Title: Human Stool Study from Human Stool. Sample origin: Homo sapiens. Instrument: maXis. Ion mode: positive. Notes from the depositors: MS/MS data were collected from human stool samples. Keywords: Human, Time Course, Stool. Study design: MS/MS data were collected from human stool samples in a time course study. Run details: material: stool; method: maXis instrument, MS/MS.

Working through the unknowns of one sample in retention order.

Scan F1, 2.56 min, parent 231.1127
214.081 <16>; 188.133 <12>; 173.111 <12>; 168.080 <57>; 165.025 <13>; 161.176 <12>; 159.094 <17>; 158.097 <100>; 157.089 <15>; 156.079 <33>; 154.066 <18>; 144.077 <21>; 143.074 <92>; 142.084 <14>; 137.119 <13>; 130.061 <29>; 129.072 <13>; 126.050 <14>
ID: Ion formula C13H15N2O2+; adduct and structure open.

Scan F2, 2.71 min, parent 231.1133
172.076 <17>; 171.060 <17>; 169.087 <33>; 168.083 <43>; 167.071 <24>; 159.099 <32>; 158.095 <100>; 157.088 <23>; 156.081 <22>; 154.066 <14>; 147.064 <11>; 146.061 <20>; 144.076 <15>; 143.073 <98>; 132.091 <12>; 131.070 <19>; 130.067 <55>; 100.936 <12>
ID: Tentatively Tetrahydroharman-3-carboxylic acid, CC1NC(C(=O)O)Cc2c1[nH]c1ccccc21 (C13H14N2O2, [M+H]+).

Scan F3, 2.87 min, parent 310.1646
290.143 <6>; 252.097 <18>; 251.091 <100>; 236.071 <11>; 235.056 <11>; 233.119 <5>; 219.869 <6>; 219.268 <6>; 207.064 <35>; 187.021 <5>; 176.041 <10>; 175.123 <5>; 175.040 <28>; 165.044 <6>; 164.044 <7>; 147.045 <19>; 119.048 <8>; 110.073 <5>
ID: Likely Sinapine, COc1cc(C=CC(=O)OCC[N+](C)(C)C)cc(OC)c1O (C16H24NO5, [M]+). Class: Cinnamic acids and derivatives.
Structure candidates for C16H24NO5 [M]+, most likely first: 90% Sinapine, COc1cc(C=CC(=O)OCC[N+](C)(C)C)cc(OC)c1O; 10% something else
Assigned peaks: 147.045 = C9H7O2+ coumaroyl acylium; 207.064 = C11H11O4+ (piece *C(=O)C=Cc1cc(OC)c(O)c(OC)c1); 233.119 = C14H17O3+ (loss of C2H7NO2); 251.091 = C13H15O5+ (piece *CCOC(=O)C=Cc1cc(OC)c(O)c(OC)c1)

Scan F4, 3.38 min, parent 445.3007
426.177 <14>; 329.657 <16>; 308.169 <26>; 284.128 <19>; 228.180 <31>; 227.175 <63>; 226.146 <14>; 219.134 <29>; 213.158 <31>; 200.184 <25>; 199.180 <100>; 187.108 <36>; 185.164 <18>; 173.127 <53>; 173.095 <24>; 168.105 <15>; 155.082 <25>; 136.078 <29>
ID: Likely formula C21H40N4O6 ([M+H]+, ion C21H41N4O6+). This scan alone may not settle the call.
Assigned peaks: 136.078 = C8H10NO+; 155.082 = C7H11N2O2+; 185.164 = C10H21N2O+; 187.108 = C8H15N2O3+; 199.180 = C11H23N2O+; 219.134 = C9H19N2O4+; 226.146 = C12H20NO3+; 227.175 = C12H23N2O2+

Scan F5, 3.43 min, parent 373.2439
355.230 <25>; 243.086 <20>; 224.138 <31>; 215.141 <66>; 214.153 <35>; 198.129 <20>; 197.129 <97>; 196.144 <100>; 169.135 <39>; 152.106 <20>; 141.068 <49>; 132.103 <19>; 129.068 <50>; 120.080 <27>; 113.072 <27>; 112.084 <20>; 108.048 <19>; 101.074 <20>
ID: Likely formula C17H32N4O5 ([M+H]+, ion C17H33N4O5+).
Assigned peaks: 113.072 = C5H9N2O+; 120.080 = C8H10N+; 129.068 = C5H9N2O2+; 132.103 = C6H14NO2+; 141.068 = C6H9N2O2+; 169.135 = C9H17N2O+; 196.144 = C10H18N3O+ (loss of C7H15NO4); 197.129 = C10H17N2O2+ (loss of C7H16N2O3); 198.129 = C14H16N+ (loss of C3H17N3O5); 215.141 = C10H19N2O3+ (loss of C7H14N2O2)

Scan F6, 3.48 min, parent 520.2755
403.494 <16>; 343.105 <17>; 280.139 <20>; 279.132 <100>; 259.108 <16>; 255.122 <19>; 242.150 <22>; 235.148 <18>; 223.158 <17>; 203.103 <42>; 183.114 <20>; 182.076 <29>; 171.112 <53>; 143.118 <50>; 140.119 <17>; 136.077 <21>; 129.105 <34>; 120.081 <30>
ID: Ion formula probably C25H38N5O7+. This scan alone may not settle the call.
Assigned peaks: 120.081 = C8H10N+; 136.077 = C8H10NO+; 140.119 = C7H14N3+; 143.118 = C7H15N2O+; 183.114 = C9H15N2O2+; 203.103 = C8H15N2O4+; 235.148 = C18H19+; 242.150 = C11H20N3O3+; 259.108 = C14H15N2O3+; 279.132 = C9H19N4O6+

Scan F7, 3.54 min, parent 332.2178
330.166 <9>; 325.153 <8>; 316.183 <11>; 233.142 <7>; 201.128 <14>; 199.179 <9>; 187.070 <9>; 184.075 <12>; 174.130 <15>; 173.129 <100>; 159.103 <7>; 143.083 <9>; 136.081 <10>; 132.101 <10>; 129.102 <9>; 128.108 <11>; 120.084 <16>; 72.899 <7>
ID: Ion formula probably C15H30N3O5+.
Structure candidates for C15H29N3O5 [M+H]+, most likely first: 16% Ser-Leu-Leu, CC(C)CC(NC(=O)C(CC(C)C)NC(=O)C(N)CO)C(=O)O; 16% Thr-Val-Leu, CC(C)CC(NC(=O)C(NC(=O)C(N)C(C)O)C(C)C)C(=O)O; 14% Ser-Ile-Ile, CCC(C)C(NC(=O)C(NC(=O)C(N)CO)C(C)CC)C(=O)O; 5% Ser-Ile-Leu, CCC(C)C(NC(=O)C(N)CO)C(=O)NC(CC(C)C)C(=O)O; 4% Ser-Leu-Ile, CCC(C)C(NC(=O)C(CC(C)C)NC(=O)C(N)CO)C(=O)O; 45% something else
Assigned peaks: 128.108 = C7H14NO+; 129.102 = C6H13N2O+; 132.101 = C6H14NO2+; 143.083 = C6H11N2O2+ (loss of C9H19NO3); 159.103 = C8H15O3+ (loss of C7H15N3O2); 173.129 = C8H17N2O2+ (loss of C7H13NO3); 201.128 = C14H17O+ (loss of CH13N3O4)

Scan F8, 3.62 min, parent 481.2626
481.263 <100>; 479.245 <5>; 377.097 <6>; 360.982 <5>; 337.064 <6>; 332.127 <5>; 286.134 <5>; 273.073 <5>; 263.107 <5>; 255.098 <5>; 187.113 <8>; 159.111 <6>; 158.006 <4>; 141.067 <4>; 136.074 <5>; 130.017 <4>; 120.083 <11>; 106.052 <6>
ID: Ion formula probably C20H42NaO11+. Another ion of the same compound would help confirm this.

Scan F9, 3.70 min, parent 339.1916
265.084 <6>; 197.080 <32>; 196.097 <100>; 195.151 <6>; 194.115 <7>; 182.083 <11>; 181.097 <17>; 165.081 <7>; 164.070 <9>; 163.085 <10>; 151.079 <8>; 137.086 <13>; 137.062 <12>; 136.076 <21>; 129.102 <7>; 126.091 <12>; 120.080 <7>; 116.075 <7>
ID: Formula candidates: C17H27N2O5+ 0.21.

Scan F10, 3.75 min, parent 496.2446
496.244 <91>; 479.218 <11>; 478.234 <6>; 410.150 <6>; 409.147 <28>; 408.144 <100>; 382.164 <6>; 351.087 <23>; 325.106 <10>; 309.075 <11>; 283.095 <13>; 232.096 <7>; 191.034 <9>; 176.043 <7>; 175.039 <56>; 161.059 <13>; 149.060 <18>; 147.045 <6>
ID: Likely formula C27H33N3O6 ([M+H]+, ion C27H34N3O6+).
Structure candidates for C27H33N3O6 [M+H]+, most likely first: 7% COc1ccc2cc1Oc1cc(cc(OC)c1O)C=CC(=O)NCCCCNCCCNC(=O)C=C2; 4% COc1cc2cc(OC)c1C=CC(=O)NCCCCNCCCNC(=O)C=Cc1ccc(O)c(c1)O2; 4% COc1cc2ccc1Oc1cc(cc(OC)c1O)C=CC(=O)NCCCCNCCCNC(=O)C=C2 (in silico); 85% something else
Assigned peaks: 147.045 = C9H7O2+; 149.060 = C9H9O2+; 161.059 = C10H9O2+; 175.039 = C10H7O3+; 191.034 = C10H7O4+; 309.075 = C18H13O5+ (loss of C9H21N3O); 325.106 = C19H17O5+ (loss of C8H17N3O); 351.087 = C20H15O6+ (loss of C7H19N3); 382.164 = C22H24NO5+ (loss of C5H10N2O); 408.144 = C23H22NO6+ (loss of C4H12N2); 478.234 = C27H32N3O5+ (loss of H2O); 479.218 = C27H31N2O6+ (loss of NH3); 496.244 = precursor

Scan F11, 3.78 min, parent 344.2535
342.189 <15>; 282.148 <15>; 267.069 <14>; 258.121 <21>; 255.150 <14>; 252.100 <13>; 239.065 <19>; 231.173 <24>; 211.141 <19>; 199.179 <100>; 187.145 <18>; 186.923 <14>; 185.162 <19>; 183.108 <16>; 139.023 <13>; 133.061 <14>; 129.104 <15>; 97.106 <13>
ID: Ion formula C17H34N3O4+; adduct and structure open. This scan alone may not settle the call. Much of the strong signal is not assigned to this ion.

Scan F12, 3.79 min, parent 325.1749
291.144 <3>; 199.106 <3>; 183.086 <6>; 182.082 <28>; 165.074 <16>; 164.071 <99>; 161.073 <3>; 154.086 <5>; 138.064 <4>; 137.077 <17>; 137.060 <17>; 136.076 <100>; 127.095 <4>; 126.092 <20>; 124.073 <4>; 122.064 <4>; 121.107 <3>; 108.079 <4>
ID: Ion formula probably C16H25N2O5+. The call may need more than this one scan.
Assigned peaks: 126.092 = C7H12NO+ (loss of C9H13NO4); 136.076 = C8H10NO+ (loss of C8H15NO4); 137.060 = C8H9O2+ (loss of C8H16N2O3); 154.086 = C8H12NO2+ (loss of C8H13NO3); 164.071 = C9H10NO2+ (loss of C7H15NO3); 182.082 = C9H12NO3+ (loss of C7H13NO2)

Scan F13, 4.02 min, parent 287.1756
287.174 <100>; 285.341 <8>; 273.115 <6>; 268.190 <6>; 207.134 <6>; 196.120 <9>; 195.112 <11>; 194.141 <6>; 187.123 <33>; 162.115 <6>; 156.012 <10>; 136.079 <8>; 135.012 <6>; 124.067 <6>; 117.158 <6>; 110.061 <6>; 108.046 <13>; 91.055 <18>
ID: Ion formula probably C17H23N2O2+.
Assigned peaks: 91.055 = C7H7+ (loss of C10H16N2O2); 108.046 = C6H6NO+ (loss of C11H17NO); 110.061 = C6H8NO+ (loss of C11H15NO); 187.123 = C12H15N2+ (loss of C5H8O2); 195.112 = C10H15N2O2+ (loss of C7H8); 287.174 = precursor

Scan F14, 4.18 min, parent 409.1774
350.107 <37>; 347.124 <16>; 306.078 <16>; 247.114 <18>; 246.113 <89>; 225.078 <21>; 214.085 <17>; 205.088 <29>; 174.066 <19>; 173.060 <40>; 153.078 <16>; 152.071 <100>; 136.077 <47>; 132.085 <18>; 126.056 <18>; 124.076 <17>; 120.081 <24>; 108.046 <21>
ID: Neutral losses: C3H9N to 350.107.

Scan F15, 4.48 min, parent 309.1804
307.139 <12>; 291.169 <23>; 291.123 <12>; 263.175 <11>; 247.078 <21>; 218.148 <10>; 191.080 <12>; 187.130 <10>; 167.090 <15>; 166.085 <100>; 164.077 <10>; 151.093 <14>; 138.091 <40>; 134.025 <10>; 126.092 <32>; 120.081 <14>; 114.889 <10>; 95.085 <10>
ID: Ion formula C16H25N2O4+; adduct and structure open. This scan alone may not settle the call.

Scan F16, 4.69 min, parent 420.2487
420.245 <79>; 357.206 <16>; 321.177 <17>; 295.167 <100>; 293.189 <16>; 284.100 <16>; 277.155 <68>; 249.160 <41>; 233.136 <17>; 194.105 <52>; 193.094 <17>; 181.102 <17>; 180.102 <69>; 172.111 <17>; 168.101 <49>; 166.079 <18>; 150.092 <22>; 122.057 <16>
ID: Formula candidates: C22H34N3O5+ 0.09.

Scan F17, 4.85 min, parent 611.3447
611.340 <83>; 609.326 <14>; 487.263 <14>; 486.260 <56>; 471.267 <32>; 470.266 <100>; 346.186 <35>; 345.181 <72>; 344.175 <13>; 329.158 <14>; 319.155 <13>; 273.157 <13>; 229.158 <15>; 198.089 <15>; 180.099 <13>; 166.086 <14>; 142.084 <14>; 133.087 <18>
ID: Ion formula probably C33H47N4O7+. The call may need more than this one scan.
Assigned peaks: 166.086 = C9H12NO2+; 180.099 = C5H14N3O4+; 198.089 = C8H12N3O3+; 273.157 = C11H21N4O4+; 470.266 = C26H36N3O5+ (loss of C7H11NO2); 486.260 = C26H36N3O6+ (loss of C7H11NO); 611.340 = precursor

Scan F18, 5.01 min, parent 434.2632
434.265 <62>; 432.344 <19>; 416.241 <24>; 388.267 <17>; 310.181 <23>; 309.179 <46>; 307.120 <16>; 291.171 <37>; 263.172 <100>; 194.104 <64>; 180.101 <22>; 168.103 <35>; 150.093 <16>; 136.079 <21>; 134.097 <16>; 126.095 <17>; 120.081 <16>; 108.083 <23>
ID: Ion formula probably C23H36N3O5+. This scan alone may not settle the call.
Assigned peaks: 120.081 = C8H10N+; 134.097 = C9H12N+; 150.093 = C9H12NO+; 168.103 = C9H14NO2+; 194.104 = C7H16NO5+; 291.171 = C16H23N2O3+ (loss of C7H13NO2); 434.265 = precursor

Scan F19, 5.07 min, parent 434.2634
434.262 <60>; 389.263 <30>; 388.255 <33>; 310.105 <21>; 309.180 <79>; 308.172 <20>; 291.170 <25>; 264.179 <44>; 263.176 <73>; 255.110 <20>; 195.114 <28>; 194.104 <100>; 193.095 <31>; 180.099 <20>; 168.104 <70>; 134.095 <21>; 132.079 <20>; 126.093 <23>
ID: Ion formula C23H36N3O5+; adduct and structure open. This scan alone may not settle the call.
Assigned peaks: 126.093 = C7H12NO+; 168.104 = C9H14NO2+; 180.099 = C5H14N3O4+; 194.104 = C7H16NO5+; 195.114 = C10H15N2O2+; 263.176 = C15H23N2O2+ (loss of C8H13NO3); 291.170 = C16H23N2O3+ (loss of C7H13NO2); 309.180 = C16H25N2O4+ (loss of C7H11NO); 434.262 = precursor

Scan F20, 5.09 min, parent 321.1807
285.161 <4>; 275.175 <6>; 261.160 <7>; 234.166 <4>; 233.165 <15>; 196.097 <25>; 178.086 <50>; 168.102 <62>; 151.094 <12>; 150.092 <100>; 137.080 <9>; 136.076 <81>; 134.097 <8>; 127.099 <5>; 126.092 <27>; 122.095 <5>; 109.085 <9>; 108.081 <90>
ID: Likely formula C17H24N2O4 ([M+H]+, ion C17H25N2O4+).
Assigned peaks: 108.081 = C7H10N+; 122.095 = C8H12N+ (loss of C9H13NO4); 126.092 = C7H12NO+ (loss of C10H13NO3); 134.097 = C9H12N+ (loss of C8H13NO4); 136.076 = C8H10NO+ (loss of C9H15NO3); 150.092 = C9H12NO+ (loss of C8H13NO3); 168.102 = C9H14NO2+ (loss of C8H11NO2); 178.086 = C10H12NO2+ (loss of C7H13NO2); 196.097 = C10H14NO3+ (loss of C7H11NO); 233.165 = C14H21N2O+ (loss of C3H4O3); 261.160 = C15H21N2O2+ (loss of C2H4O2); 275.175 = C16H23N2O2+ (loss of CH2O2); 285.161 = C17H21N2O2+ (loss of 2 H2O)

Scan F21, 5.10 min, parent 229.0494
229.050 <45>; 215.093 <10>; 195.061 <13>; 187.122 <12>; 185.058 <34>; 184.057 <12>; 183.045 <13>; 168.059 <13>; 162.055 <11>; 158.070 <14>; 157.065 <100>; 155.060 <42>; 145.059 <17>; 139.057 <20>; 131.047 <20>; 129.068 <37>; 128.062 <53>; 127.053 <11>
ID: Ion formula C13H9O4+; adduct and structure open.

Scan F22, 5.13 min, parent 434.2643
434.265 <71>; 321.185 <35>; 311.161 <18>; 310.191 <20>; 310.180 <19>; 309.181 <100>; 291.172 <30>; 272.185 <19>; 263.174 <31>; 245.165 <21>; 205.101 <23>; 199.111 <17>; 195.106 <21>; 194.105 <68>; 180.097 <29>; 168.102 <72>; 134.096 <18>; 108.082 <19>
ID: Ion formula C23H36N3O5+; adduct and structure open. This scan alone may not settle the call.
Assigned peaks: 108.082 = C7H10N+; 134.096 = C9H12N+; 168.102 = C9H14NO2+; 180.097 = C5H14N3O4+; 194.105 = C7H16NO5+; 205.101 = C16H13+; 245.165 = C15H21N2O+ (loss of C8H15NO4); 272.185 = C14H26NO4+ (loss of C9H10N2O); 291.172 = C16H23N2O3+ (loss of C7H13NO2); 309.181 = C16H25N2O4+ (loss of C7H11NO); 311.161 = C15H23N2O5+ (loss of C8H13N); 434.265 = precursor

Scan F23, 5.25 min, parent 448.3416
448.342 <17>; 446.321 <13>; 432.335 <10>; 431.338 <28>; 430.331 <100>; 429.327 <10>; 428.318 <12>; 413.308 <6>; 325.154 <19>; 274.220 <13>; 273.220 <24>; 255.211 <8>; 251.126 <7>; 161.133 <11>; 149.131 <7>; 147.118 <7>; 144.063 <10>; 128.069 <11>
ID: Ion formula probably C27H46NO4+. Class: Steroids and steroid derivatives.
Assigned peaks: 147.118 = C11H15+; 161.133 = C12H17+; 251.126 = C14H19O4+ (loss of C13H27N); 255.211 = C19H27+ (loss of C8H19NO4); 274.220 = C18H28NO+ (loss of C9H18O3); 413.308 = C27H41O3+ (loss of H2O + NH3); 430.331 = C27H44NO3+ (loss of H2O); 448.342 = precursor

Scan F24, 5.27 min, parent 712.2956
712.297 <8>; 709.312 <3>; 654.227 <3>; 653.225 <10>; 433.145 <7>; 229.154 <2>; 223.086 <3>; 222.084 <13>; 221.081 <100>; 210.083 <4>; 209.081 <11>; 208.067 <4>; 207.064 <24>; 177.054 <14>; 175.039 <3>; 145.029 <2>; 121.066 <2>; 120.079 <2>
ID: Ion formula probably C37H46NO13+.
Assigned peaks: 177.054 = C10H9O3+; 207.064 = C11H11O4+; 209.081 = C11H13O4+; 221.081 = C12H13O4+; 653.225 = C34H37O13+ (loss of C3H9N); 712.297 = precursor

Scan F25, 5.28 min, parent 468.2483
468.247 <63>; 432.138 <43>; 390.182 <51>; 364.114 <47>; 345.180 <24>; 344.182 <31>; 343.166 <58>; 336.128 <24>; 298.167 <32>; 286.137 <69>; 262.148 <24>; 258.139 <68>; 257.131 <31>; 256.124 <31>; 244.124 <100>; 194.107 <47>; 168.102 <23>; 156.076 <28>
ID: Formula candidates: C26H34N3O5+ 0.10.
